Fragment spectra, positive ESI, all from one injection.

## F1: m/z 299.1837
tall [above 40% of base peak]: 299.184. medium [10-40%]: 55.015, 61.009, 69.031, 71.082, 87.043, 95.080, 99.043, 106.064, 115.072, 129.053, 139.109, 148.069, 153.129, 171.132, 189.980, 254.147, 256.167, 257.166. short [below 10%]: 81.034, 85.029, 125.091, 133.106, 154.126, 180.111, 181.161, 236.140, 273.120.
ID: Best ion formula, uncertain: C16H27O5+. A better scan would help confirm this. RT 124 s.

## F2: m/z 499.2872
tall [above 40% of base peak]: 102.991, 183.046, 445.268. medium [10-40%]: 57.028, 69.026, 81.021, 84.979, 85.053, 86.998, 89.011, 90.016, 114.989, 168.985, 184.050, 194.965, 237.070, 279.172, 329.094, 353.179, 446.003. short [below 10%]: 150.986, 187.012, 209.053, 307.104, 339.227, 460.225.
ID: Ion formula C24H44NaO9+; adduct and structure open. A better scan would help confirm this. Much of the strong signal is not assigned to this ion. RT 139 s.

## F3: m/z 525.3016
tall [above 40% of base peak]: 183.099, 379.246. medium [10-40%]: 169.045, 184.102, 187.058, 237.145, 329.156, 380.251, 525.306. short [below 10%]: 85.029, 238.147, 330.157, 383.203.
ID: Losses from the precursor: C6H10O4 to 379.246. By mass alone: 85.029 C4H5O2+. RT 142 s.

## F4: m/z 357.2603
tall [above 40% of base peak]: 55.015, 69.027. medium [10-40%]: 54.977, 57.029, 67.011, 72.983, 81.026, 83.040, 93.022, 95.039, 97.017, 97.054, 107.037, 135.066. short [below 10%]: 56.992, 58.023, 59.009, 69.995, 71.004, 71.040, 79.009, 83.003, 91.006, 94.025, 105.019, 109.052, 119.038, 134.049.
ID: Best ion formula, uncertain: C20H37O5+. A better scan would help confirm this. Much of the strong signal is not assigned to this ion. RT 143 s.

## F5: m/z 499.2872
tall [above 40% of base peak]: 183.100. medium [10-40%]: 169.047 [C6H10NaO4+], 184.100, 187.057 [C6H12NaO5+], 329.157, 353.231. short [below 10%]: 97.097, 120.964, 185.104, 330.157, 354.238.
ID: [M+Na]+ of C24H44O9; a weak lead is CCCCCCCC(CC(=O)O)OC(=O)CC(CCCCC)OC1OC(C)C(O)C(O)C1O or something close to it. Class: Fatty Acyls. RT 136 s.
Possible structures for C24H44O9 [M+Na]+ (probability): CCCCCCCC(CC(=O)O)OC(=O)CC(CCCCC)OC1OC(C)C(O)C(O)C1O, p=0.28 | none of these, p=0.72

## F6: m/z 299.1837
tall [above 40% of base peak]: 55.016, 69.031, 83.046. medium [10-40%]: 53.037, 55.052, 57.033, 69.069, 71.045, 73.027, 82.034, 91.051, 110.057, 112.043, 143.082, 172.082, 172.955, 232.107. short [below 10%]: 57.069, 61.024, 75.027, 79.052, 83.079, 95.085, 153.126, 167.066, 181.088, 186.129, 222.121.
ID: Best ion formula, uncertain: C16H27O5+. Much of the strong signal is not assigned to this ion. RT 123 s.

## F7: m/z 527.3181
tall [above 40% of base peak]: 211.132, 381.261 [C20H38NaO5+]. medium [10-40%]: 169.047 [C6H10NaO4+], 183.097 [C8H16NaO3+], 187.057 [C6H12NaO5+], 212.131, 357.188, 382.263, 527.317 [C26H48NaO9+ precursor]. short [below 10%]: 73.025, 358.188, 359.188.
ID: [M+Na]+ of C26H48O9; probably Rha-C10-C10, CCCCCCCC(CC(=O)O)OC(=O)CC(CCCCCCC)OC1OC(C)C(O)C(O)C1O or a near isomer. Class: Fatty Acyls. RT 146 s.
Possible structures for C26H48O9 [M+Na]+ (probability): Rha-C10-C10, CCCCCCCC(CC(=O)O)OC(=O)CC(CCCCCCC)OC1OC(C)C(O)C(O)C1O, p=0.79 | none of these, p=0.21

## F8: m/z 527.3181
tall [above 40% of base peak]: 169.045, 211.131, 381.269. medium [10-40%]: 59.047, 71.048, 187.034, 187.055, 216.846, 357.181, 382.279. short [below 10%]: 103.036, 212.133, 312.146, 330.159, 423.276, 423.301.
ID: Ion formula C26H48NaO9+; adduct and structure open. A better scan would help confirm this. Much of the strong signal is not assigned to this ion. RT 148 s.

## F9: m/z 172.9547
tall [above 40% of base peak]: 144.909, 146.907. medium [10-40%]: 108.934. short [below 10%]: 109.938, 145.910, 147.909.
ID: Reads as inorganic or metal-containing ion. RT 131 s.

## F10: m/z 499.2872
tall [above 40% of base peak]: 183.097 [C8H16NaO3+]. medium [10-40%]: 96.039, 158.034, 164.007, 184.100, 329.159, 353.223, 354.228. short [below 10%]: 55.053 [C4H7+], 57.067, 103.037 [C4H7O3+], 169.041, 339.277.
ID: [M+Na]+ of C24H44O9; a weak lead is CCCCCCCC(CC(=O)O)OC(=O)CC(CCCCC)OC1OC(C)C(O)C(O)C1O or something close to it. Class: Fatty Acyls. RT 138 s.
Possible structures for C24H44O9 [M+Na]+ (probability): CCCCCCCC(CC(=O)O)OC(=O)CC(CCCCC)OC1OC(C)C(O)C(O)C1O, p=0.28 | none of these, p=0.72

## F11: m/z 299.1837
tall [above 40% of base peak]: 69.033 [C4H5O+], 69.069 [C5H9+], 83.046, 99.041, 111.043 [C6H7O2+], 153.125, 256.165. medium [10-40%]: 55.017 [C3H3O+], 55.053 [C4H7+], 57.067, 61.026, 81.032 [C5H5O+], 82.039, 84.047, 85.030, 95.085 [C7H11+], 97.061, 111.076, 129.051, 135.119, 197.096 [C14H13O+], 201.105. short [below 10%]: 71.046, 73.028 [C3H5O2+], 131.052, 174.961, 200.103, 232.117.
ID: Best ion formula, uncertain: C16H27O5+. RT 123 s.

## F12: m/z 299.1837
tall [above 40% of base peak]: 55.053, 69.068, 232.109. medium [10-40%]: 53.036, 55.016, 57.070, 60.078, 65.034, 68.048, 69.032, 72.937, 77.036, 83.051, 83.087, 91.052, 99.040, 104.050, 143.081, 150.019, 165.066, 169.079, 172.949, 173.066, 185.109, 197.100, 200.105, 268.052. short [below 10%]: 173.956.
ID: Best ion formula, uncertain: C16H27O5+. A better scan would help confirm this. RT 124 s.

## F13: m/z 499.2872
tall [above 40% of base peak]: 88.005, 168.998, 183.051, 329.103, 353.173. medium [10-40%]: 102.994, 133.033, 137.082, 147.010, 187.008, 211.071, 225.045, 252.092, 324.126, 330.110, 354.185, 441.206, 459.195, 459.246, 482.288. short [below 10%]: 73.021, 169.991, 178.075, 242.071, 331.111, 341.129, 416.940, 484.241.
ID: Ion formula C24H44NaO9+; adduct and structure open. A better scan would help confirm this. RT 139 s.

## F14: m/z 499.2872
tall [above 40% of base peak]: 183.098 [C8H16NaO3+]. medium [10-40%]: 169.046 [C6H10NaO4+], 184.103, 187.056 [C6H12NaO5+], 329.154 [C14H26NaO7+], 353.228 [C18H34NaO5+]. short [below 10%]: 85.027, 330.158, 354.230, 499.289 [C24H44NaO9+ precursor].
ID: [M+Na]+ of C24H44O9; a weak lead is CCCCCCCC(CC(=O)O)OC(=O)CC(CCCCC)OC1OC(C)C(O)C(O)C1O or something close to it. Class: Fatty Acyls. RT 135 s.
Possible structures for C24H44O9 [M+Na]+ (probability): CCCCCCCC(CC(=O)O)OC(=O)CC(CCCCC)OC1OC(C)C(O)C(O)C1O, p=0.28 | none of these, p=0.72

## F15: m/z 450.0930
tall [above 40% of base peak]: 110.055, 202.086 [C12H12NO2+], 233.116. medium [10-40%]: 148.071 [C4H10N3O3+], 172.948, 174.941 [C3H2Cl2N2NaO+], 175.072, 203.084, 234.117, 260.136, 326.121, 339.201.
ID: Ion C19H23Cl2N3NaO4+, likely [M+Na]+ of C19H23Cl2N3O4; structure open. Class: Benzene and substituted derivatives. This ion alone may not settle the call. RT 132 s.

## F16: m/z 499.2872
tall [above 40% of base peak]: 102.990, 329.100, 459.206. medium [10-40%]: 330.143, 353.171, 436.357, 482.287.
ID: Ion formula C24H44NaO9+; adduct and structure open. A better scan would help confirm this. RT 139 s.

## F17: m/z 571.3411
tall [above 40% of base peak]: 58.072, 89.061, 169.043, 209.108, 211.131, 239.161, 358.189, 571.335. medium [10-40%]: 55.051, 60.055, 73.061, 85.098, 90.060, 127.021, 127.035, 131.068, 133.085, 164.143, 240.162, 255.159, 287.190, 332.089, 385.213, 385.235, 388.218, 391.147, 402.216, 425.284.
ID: Losses from the precursor: C6H10O4 to 425.284. By mass alone: 164.143 C11H18N+, 89.061 C4H9O2+. RT 138 s.

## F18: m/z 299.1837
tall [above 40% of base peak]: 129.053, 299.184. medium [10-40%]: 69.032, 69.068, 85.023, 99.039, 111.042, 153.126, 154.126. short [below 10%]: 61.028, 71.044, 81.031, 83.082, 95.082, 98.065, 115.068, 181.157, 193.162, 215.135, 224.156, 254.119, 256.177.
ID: Ion formula C16H27O5+; adduct and structure open. A better scan would help confirm this. RT 123 s.

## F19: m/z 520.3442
tall [above 40% of base peak]: 143.106 [C8H15O2+], 161.118 [C8H17O3+], 197.153 [C12H21O2+], 357.264. medium [10-40%]: 137.129, 164.089, 179.141, 339.253, 358.265. short [below 10%]: 85.027, 125.094, 129.054 [C6H9O3+], 133.099, 144.107, 180.144, 198.153, 215.163 [C12H23O3+], 340.263, 341.262 [C18H38NaO4+], 359.262.
ID: Best ion formula, uncertain: C24H51NNaO9+. This ion alone may not settle the call. RT 142 s.

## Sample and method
Species: Antarctic bacteria
Instrument: Agilent QTOF
Treatment: sodium nitroprusside (SNP)
Medium: M2
Title: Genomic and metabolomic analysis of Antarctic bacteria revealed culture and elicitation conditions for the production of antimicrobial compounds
